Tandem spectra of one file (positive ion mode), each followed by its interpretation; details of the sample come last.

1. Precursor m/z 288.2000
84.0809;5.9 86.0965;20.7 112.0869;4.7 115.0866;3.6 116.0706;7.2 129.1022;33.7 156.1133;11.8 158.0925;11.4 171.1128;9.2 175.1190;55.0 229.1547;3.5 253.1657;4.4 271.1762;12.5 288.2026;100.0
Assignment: Low-mass fragments fit 116.0706 C5H10NO2+, 86.0965 C5H12N+, 84.0809 C5H10N+. It comes off at 0.6 min.

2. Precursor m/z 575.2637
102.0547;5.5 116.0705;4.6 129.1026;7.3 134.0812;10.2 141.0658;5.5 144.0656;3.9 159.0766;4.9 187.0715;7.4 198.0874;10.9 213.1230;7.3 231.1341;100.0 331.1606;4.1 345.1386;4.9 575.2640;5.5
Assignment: Low-mass fragments fit 141.0658 C6H9N2O2+, 134.0812 C5H12NO3+, 129.1026 C6H13N2O+, 102.0547 C4H8NO2+. It comes off at 0.6 min.

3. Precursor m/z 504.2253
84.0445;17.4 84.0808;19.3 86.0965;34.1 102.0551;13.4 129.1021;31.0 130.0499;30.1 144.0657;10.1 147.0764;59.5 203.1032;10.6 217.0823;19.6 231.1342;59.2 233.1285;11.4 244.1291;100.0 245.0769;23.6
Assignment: Low-mass fragments fit 147.0764 C5H11N2O3+, 130.0499 C5H8NO3+, 129.1021 C6H13N2O+, 86.0965 C5H12N+, 84.0808 C5H10N+. It comes off at 0.6 min.

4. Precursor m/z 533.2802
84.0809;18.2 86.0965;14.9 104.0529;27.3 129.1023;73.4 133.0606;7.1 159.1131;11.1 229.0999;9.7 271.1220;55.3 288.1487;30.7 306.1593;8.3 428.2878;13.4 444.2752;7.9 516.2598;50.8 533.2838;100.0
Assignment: Low-mass fragments fit 159.1131 C7H15N2O2+, 129.1023 C6H13N2O+, 86.0965 C5H12N+, 84.0809 C5H10N+. It comes off at 0.7 min.

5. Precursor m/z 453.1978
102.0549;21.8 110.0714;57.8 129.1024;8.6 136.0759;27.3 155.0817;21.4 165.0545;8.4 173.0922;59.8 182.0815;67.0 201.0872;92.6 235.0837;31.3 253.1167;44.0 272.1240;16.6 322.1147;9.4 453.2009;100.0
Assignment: Low-mass fragments fit 173.0922 C7H13N2O3+, 155.0817 C7H11N2O2+, 136.0759 C8H10NO+, 110.0714 C5H8N3+, 102.0549 C4H8NO2+. Ranked ion formulas (unconfirmed): C20H29N4O8+ 0.31. It comes off at 0.8 min.

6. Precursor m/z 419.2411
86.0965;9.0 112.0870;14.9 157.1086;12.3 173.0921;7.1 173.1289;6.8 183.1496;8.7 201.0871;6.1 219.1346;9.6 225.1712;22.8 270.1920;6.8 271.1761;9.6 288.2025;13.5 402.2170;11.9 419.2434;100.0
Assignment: Low-mass fragments fit 173.1289 C8H17N2O2+, 173.0921 C7H13N2O3+, 157.1086 C6H13N4O+, 112.0870 C5H10N3+, 86.0965 C5H12N+. It comes off at 1.0 min.

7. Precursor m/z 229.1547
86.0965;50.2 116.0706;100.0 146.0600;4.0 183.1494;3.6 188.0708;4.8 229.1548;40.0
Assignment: Main product ions: 116.0706 C5H10NO2+, 86.0965 C5H12N+. [M+H]+ of C11H20N2O3; a weak lead is H-Ile-Pro-OH, CCC(C)C(N)C(=O)N1CCCC1C(=O)O or something close to it. Class: Carboxylic acids and derivatives. It comes off at 1.0 min.
Candidates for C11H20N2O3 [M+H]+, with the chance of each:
- 0.30 Leucylproline, CC(C)CC(N)C(=O)N1CCCC1C(=O)O
- 0.18 H-Ile-Pro-OH, CCC(C)C(N)C(=O)N1CCCC1C(=O)O
- 0.52 none of these

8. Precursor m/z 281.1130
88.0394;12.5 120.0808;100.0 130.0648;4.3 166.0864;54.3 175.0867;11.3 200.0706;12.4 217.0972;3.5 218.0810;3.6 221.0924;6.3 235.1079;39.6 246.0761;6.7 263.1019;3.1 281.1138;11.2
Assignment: Precursor loses CH2O2 to 235.1079. Main product ions: 235.1079 C12H15N2O3+, 166.0864 C9H12NO2+, 120.0808 C8H10N+. [M+H]+ of C13H16N2O5; best candidate, uncertain: beta-aspartyl-phenylalanine, NC(CC(=O)NC(Cc1ccccc1)C(=O)O)C(=O)O. It comes off at 1.1 min.
Candidates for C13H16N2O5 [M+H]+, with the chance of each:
- 0.58 beta-aspartyl-phenylalanine, NC(CC(=O)NC(Cc1ccccc1)C(=O)O)C(=O)O
- 0.05 Asp-Phe, NC(CC(=O)O)C(=O)NC(Cc1ccccc1)C(=O)O
- 0.37 none of these

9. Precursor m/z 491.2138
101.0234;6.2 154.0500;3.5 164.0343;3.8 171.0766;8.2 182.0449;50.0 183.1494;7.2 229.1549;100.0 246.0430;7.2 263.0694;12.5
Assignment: Low-mass fragments fit 171.0766 C7H11N2O3+, 101.0234 C4H5O3+. Ranked ion formulas (unconfirmed): C23H31N4O8+ 0.22. It comes off at 1.3 min.

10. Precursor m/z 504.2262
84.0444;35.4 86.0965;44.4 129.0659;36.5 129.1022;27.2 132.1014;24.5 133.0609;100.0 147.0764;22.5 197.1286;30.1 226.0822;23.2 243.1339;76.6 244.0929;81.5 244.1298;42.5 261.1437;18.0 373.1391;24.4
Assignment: Low-mass fragments fit 147.0764 C5H11N2O3+, 129.1022 C6H13N2O+, 129.0659 C5H9N2O2+, 86.0965 C5H12N+, 84.0444 C4H6NO+. It comes off at 1.4 min.

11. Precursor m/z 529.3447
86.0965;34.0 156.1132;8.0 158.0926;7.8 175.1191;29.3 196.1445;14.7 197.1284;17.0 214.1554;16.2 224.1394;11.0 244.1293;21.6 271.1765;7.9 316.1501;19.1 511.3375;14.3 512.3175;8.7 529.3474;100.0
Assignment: Precursor loses NH3 to 512.3175. Fragments: 244.1293 C10H18N3O4+, 175.1191 C6H15N4O2+, 86.0965 C5H12N+. C23H45N8O6+; most likely C23H44N8O6 as [M+H]+. No structure assigned. Class: Polypeptides. It comes off at 1.4 min.

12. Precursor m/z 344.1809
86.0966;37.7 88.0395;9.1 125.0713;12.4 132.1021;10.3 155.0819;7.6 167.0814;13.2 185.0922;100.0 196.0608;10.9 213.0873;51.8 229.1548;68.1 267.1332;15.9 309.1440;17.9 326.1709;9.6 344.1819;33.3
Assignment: Precursor loses H2O + NH3 to 309.1440. Fragments: 309.1440 C15H21N2O5+, 267.1332 C13H19N2O4+, 229.1548 C11H21N2O3+, 213.0873 C9H13N2O4+, 185.0922 C8H13N2O3+, 86.0966 C5H12N+. [M+H]+ of C15H25N3O6; a weak lead is Asp-Pro-Ile, CCC(C)C(NC(=O)C1CCCN1C(=O)C(N)CC(=O)O)C(=O)O or something close to it. It comes off at 1.5 min.
Candidates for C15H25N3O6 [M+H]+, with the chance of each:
- 0.34 Asp-Pro-Ile, CCC(C)C(NC(=O)C1CCCN1C(=O)C(N)CC(=O)O)C(=O)O
- 0.16 Asp-Pro-Leu, CC(C)CC(NC(=O)C1CCCN1C(=O)C(N)CC(=O)O)C(=O)O
- 0.50 none of these

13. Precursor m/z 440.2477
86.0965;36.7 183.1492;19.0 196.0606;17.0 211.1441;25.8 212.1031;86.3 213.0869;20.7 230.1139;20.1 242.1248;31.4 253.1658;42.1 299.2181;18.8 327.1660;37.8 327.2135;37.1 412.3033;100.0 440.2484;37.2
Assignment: Low-mass fragments fit 86.0965 C5H12N+. It comes off at 1.7 min.

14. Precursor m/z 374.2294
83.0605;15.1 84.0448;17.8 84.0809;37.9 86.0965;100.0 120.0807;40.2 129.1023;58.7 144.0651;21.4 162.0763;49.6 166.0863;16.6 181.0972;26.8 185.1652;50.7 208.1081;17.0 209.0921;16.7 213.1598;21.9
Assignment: C17H32N3O6+; most likely C17H31N3O6 as [M+H]+. No structure assigned. A better scan would help confirm this. It comes off at 1.8 min.

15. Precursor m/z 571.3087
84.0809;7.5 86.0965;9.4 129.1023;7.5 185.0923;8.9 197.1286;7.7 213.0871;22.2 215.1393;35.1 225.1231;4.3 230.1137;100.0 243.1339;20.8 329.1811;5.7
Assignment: Assigned ions: 230.1137 C9H16N3O4+, 215.1393 C10H19N2O3+, 213.0871 C9H13N2O4+. [M+H]+ of C25H42N6O9; a weak lead is CCC(C)C(NC(=O)C(N)CCC(=O)O)C(=O)NC(C(=O)N1CCCC1C(=O)NC(CC(N)=O)C(=O)O)C(C)C or something close to it. Class: Polypeptides. It comes off at 1.8 min.
Candidates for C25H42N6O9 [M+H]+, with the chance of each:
- 0.28 CCC(C)C(NC(=O)C(N)CCC(=O)O)C(=O)NC(C(=O)N1CCCC1C(=O)NC(CC(N)=O)C(=O)O)C(C)C
- 0.72 none of these

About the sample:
Sample origin: Bacillus subtilis
Mass spectrometer: Q-Exactive
Title: SystemWide MS course MZmine-GNPS tutorial Test Data
Accession: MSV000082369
